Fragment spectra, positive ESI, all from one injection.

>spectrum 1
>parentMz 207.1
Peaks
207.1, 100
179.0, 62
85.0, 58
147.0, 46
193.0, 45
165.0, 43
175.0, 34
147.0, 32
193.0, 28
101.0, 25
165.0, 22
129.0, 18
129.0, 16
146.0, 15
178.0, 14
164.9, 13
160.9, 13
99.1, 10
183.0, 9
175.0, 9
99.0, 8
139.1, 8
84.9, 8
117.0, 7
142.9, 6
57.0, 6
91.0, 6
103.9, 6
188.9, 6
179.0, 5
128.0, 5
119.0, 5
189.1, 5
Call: Ion formula probably C9H12NaO4+. The call may need more than this one scan.

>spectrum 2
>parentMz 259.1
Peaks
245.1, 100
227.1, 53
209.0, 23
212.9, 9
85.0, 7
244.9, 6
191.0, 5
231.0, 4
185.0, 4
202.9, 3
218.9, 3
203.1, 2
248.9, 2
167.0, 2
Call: Likely metal adduct ion.

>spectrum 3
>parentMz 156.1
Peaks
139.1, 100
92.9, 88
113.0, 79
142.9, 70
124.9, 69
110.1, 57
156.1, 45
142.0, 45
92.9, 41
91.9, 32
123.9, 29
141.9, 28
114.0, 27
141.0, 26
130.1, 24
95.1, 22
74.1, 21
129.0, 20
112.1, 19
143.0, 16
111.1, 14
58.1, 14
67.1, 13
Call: Ion formula probably C8H14NO2+.

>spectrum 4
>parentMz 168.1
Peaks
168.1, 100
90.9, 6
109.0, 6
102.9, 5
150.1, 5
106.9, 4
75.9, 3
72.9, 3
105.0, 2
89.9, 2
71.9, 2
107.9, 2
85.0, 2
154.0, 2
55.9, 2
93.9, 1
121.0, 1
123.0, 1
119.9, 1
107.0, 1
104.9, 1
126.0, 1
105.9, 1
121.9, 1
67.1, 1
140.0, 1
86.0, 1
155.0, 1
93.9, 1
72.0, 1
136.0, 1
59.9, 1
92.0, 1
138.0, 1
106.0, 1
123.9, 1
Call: Ion formula probably C8H10NO3+.

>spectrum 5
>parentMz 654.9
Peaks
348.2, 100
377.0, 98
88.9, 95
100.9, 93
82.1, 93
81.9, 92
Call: Likely inorganic or metal-containing ion.

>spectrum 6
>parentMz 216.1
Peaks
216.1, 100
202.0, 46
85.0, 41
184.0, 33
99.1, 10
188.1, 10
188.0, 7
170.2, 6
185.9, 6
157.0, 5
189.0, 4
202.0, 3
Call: Composition C10H11NNaO3+; not identified further. Another ion of the same compound would help confirm this.

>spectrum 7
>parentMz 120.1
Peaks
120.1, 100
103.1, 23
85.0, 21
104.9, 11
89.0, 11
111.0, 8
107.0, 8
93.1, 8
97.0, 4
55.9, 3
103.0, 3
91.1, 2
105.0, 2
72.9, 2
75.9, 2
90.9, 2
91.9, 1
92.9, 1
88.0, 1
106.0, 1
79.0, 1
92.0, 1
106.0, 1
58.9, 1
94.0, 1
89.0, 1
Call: Composition C8H10N+; not identified further.

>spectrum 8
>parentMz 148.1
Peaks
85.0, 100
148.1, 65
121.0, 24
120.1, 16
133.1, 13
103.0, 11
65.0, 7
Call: Composition C9H10NO+; not identified further.

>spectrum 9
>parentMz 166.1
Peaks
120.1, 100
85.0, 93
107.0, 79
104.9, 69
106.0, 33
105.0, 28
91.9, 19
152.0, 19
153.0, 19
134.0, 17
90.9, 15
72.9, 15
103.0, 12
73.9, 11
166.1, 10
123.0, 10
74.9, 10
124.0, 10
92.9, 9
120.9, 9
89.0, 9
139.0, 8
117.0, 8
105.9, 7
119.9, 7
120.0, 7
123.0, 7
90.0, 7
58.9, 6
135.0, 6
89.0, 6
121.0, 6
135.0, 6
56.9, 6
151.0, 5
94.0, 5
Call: Ion C9H12NO2+, likely [M+H]+ of C9H11NO2; structure open.

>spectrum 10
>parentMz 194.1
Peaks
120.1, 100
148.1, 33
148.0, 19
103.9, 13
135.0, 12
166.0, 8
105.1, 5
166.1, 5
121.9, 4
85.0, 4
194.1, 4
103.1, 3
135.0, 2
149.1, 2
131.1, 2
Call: Tentatively N-Formyl-phenylalanine, O=CNC(Cc1ccccc1)C(=O)O (C10H11NO3, [M+H]+).
Structure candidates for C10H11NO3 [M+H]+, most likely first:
  N-Formyl-phenylalanine, O=CNC(Cc1ccccc1)C(=O)O (58%)
  Phenylacetylglycine, O=C(O)CNC(=O)Cc1ccccc1 (6%)
  other (36%)

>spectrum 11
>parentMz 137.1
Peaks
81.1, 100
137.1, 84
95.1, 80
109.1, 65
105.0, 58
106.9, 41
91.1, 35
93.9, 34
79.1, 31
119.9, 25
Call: Ion C8H9O2+, likely [M+H]+ of C8H8O2; structure open.

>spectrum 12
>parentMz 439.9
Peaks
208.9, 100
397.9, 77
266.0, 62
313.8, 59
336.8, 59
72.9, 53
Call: Likely inorganic or metal-containing ion.

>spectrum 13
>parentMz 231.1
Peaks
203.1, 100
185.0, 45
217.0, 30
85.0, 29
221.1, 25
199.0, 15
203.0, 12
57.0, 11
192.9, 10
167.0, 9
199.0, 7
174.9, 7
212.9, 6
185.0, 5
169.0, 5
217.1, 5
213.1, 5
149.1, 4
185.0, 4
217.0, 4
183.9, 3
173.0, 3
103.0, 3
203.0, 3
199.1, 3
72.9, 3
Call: Reads as calcium adduct ion (CaC9H14NO2Na+).

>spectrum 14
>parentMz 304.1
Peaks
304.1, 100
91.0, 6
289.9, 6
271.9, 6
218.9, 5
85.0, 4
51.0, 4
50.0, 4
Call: Likely inorganic or metal-containing ion.

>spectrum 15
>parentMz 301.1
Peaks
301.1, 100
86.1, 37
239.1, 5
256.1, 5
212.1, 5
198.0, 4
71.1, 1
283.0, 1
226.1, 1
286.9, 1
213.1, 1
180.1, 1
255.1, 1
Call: Tentatively Promethazine sulfoxide, CC(CN1c2ccccc2S(=O)c2ccccc21)N(C)C or a related isomer (C17H20N2OS, [M+H]+). Class: Benzothiazines.
Structure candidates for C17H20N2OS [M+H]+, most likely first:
  Promethazine sulfoxide, CC(CN1c2ccccc2S(=O)c2ccccc21)N(C)C (41%)
  promazine sulfoxide, CN(C)CCCN1c2ccccc2S(=O)c2ccccc21 (10%)
  CN(C)CCC[N+]1([O-])c2ccccc2Sc2ccccc21 (6%)
  other (43%)

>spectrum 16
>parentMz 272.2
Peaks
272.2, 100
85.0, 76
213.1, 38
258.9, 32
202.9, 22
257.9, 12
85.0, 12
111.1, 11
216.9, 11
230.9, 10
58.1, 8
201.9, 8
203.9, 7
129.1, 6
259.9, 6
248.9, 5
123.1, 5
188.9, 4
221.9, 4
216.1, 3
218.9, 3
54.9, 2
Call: Tentatively the lipid CAR 7:1 (C14H25NO4, [M+H]+).
